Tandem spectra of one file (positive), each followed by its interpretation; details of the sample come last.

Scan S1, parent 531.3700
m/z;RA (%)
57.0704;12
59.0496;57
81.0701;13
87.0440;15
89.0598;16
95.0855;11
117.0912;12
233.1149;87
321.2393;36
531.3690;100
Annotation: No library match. No formula scored well. Low-mass fragments fit 95.0855 C7H11+, 89.0598 C4H9O2+, 87.0440 C4H7O2+, 81.0701 C6H9+, 59.0496 C3H7O+, 57.0704 C4H9+. Often a marker: 89.0598 (polyethylene glycol unit); isomers are possible. Observed at 293 s.

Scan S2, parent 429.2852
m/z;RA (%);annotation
71.0495;46;C4H7O+
81.0700;15;C6H9+
95.0856;18;C7H11+
109.1013;13;C8H13+
125.0962;27;
151.0753;24;C9H11O2+
179.0703;31;C10H11O3+
197.0809;26;C10H13O4+
225.0760;100;C11H13O5+
301.1404;13;
Annotation: C23H41O7+; most likely C23H40O7 as [M+H]+. No structure assigned. Confidence 0.83. Observed at 291 s.

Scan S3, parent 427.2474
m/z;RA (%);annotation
57.0704;46;C4H9+
71.0859;54;C5H11+
81.0700;100;C6H9+
93.0700;46;C7H9+
95.0856;84;C7H11+
97.1013;56;C7H13+
107.0855;49;C8H11+
109.1013;56;C8H13+
127.0753;61;C7H11O2+
135.1167;49;C10H15+
Annotation: Ion formula probably C24H36NaO5+. A better scan would help confirm this. Confidence 0.69. Observed at 294 s.
Ranked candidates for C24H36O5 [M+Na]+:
- 2-O-octanoyl 1-O-octyl benzene-1,2-dicarboxylate, CCCCCCCCOC(=O)c1ccccc1C(=O)OC(=O)CCCCCCC, p=22%
- CCCCC(CC)COC(=O)c1ccccc1C(=O)OCC(CC)CCC(C)=O (in silico), p=3%
- not listed, p=75%

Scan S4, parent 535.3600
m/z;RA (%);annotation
57.0704;34;C4H9+
69.0702;17;C5H9+
71.0859;19;C5H11+
81.0701;30;C6H9+
85.1012;17;C6H13+
89.0598;50;C4H9O2+
95.0858;21;C7H11+
109.1012;17;C8H13+
133.0861;31;
535.3627;100;C26H51N2O9+ (precursor)
Annotation: Ion formula probably C26H51N2O9+. Another ion of the same compound would help confirm this. Confidence 0.56. Observed at 291 s.

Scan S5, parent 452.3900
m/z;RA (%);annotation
57.0704;35;C4H9+
69.0702;5;C5H9+
71.0858;38;C5H11+
85.1013;26;C6H13+
89.0598;100;
133.0860;59;
151.0967;5;C6H15O4+
177.1122;11;
239.1489;26;C10H23O6+
435.3683;18;C24H51O6+ (NH3 lost)
Annotation: [M+NH4]+ of C24H50O6; a weak lead is CCCCCCCCCCCCCCOCCOCCOCCOCCOCCO or something close to it. Class: Organooxygen compounds. Confidence 0.66. Observed at 294 s.
Ranked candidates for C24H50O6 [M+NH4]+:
- CCCCCCCCCCCCCCOCCOCCOCCOCCOCCO, p=66%
- not listed, p=34%

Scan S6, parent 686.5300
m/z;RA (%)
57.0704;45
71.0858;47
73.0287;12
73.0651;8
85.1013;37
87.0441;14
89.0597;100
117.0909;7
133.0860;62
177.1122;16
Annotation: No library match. Tentative formulas, best first: C37H72N3O8+ (score 0.09, explains 94%). Low-mass fragments fit 89.0597 C4H9O2+, 87.0441 C4H7O2+, 85.1013 C6H13+, 73.0651 C4H9O+, 73.0287 C3H5O2+, 71.0858 C5H11+, 57.0704 C4H9+. Often a marker: 89.0597 (polyethylene glycol unit); isomers are possible. Observed at 291 s.

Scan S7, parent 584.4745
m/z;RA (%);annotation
57.0704;31;C4H9+
71.0858;35;C5H11+
73.0650;6;C4H9O+
85.1013;24;C6H13+
87.0441;5;C4H7O2+
89.0597;100;C4H9O2+
117.0910;5;C6H13O2+
133.0859;60;
177.1122;16;C8H17O4+
371.2278;6;C16H35O9+
Annotation: [M+NH4]+ of C30H62O9; a weak lead is CCCCCCCCCCCCCCOCCOCCOCCOCCOCCOCCOCCOCCO or something close to it. Class: Organooxygen compounds. Confidence 0.51. Observed at 293 s.
Ranked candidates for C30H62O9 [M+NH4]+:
- CCCCCCCCCCCCCCOCCOCCOCCOCCOCCOCCOCCOCCO, p=51%
- not listed, p=49%

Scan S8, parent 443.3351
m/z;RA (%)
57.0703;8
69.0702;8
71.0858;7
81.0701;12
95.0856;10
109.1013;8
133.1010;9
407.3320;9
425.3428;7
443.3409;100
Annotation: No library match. No formula scored well. Low-mass fragments fit 109.1013 C8H13+, 95.0856 C7H11+, 81.0701 C6H9+, 71.0858 C5H11+, 69.0702 C5H9+, 57.0703 C4H9+. Observed at 292 s.

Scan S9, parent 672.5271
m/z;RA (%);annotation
57.0704;31;C4H9+
71.0858;37;C5H11+
73.0651;8;C4H9O+
85.1013;25;C6H13+
87.0441;9;C4H7O2+
89.0598;100;C4H9O2+
116.0707;5;
117.0910;8;C6H13O2+
133.0860;59;
177.1123;17;C8H17O4+
Annotation: [M+NH4]+ of C34H70O11; a weak lead is CCCCCCCCCCCCCCOCCOCCOCCOCCOCCOCCOCCOCCOCCOCCO or something close to it. Class: Organooxygen compounds. Confidence 0.59. Observed at 292 s.
Ranked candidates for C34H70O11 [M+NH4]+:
- CCCCCCCCCCCCCCOCCOCCOCCOCCOCCOCCOCCOCCOCCOCCO, p=59%
- not listed, p=41%

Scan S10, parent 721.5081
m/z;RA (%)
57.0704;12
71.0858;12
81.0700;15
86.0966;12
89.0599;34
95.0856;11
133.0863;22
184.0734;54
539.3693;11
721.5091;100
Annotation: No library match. No formula scored well. Low-mass fragments fit 95.0856 C7H11+, 89.0599 C4H9O2+, 86.0966 C5H12N+, 81.0700 C6H9+, 71.0858 C5H11+, 57.0704 C4H9+. Often a marker: 89.0599 (polyethylene glycol unit); isomers are possible. Observed at 290 s.

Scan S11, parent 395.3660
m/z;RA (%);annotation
71.0858;81;C5H11+
81.0700;78;C6H9+
89.0597;100;
95.0855;46;C7H11+
133.0855;47;
133.1008;49;
145.1012;70;C11H13+
159.1169;60;C12H15+
195.1227;73;
395.3662;83;C29H47+ (precursor)
Annotation: C29H47+; most likely C29H50O2 as [M+H-2H2O]+. No structure assigned. Class: Steroids and steroid derivatives. A better scan would help confirm this. Confidence 0.73. Observed at 292 s.

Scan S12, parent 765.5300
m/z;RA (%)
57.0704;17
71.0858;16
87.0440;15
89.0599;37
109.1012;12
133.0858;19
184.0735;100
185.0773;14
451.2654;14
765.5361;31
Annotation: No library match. No formula scored well. Low-mass fragments fit 109.1012 C8H13+, 89.0599 C4H9O2+, 87.0440 C4H7O2+, 71.0858 C5H11+, 57.0704 C4H9+. Often a marker: 89.0599 (polyethylene glycol unit); isomers are possible. Observed at 290 s.

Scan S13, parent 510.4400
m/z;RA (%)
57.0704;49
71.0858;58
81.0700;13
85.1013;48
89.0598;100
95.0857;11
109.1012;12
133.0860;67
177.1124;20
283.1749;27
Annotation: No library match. No formula scored well. Low-mass fragments fit 109.1012 C8H13+, 95.0857 C7H11+, 89.0598 C4H9O2+, 85.1013 C6H13+, 81.0700 C6H9+, 71.0858 C5H11+, 57.0704 C4H9+. Often a marker: 89.0598 (polyethylene glycol unit); isomers are possible. Observed at 294 s.

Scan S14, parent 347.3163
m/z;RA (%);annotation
57.0704;65;C4H9+
71.0858;64;C5H11+
81.0701;6;C6H9+
85.1013;40;C6H13+
87.0443;6;C4H7O2+
89.0598;100;
95.0854;5;C7H11+
107.0702;6;C4H11O3+
133.0860;17;
151.0965;48;C6H15O4+
Annotation: [M+H]+ of C20H42O4; a weak lead is 2-[2-(2-tetradecoxyethoxy)ethoxy]ethanol, CCCCCCCCCCCCCCOCCOCCOCCO or something close to it. Class: Organooxygen compounds. Confidence 0.70. Observed at 293 s.
Ranked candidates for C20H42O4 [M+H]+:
- 2-[2-(2-tetradecoxyethoxy)ethoxy]ethanol, CCCCCCCCCCCCCCOCCOCCOCCO, p=70%
- not listed, p=30%

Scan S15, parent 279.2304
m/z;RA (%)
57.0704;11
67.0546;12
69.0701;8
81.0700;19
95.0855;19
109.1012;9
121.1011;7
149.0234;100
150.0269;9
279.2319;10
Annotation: Composition C18H31O2+; not identified further. Much of the strong signal is not assigned to this ion. Observed at 291 s.

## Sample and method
Source: Homo sapiens
Acquired on: Q Exactive
Study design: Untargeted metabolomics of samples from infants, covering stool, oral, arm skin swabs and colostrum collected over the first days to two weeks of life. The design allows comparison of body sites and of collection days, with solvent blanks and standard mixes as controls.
Sample metadata: method: C18 reverse phase, positive ESI, Q Exactive; time: day 2; extract: ethanol-water (9:1); material: oral cavity swab
Accession: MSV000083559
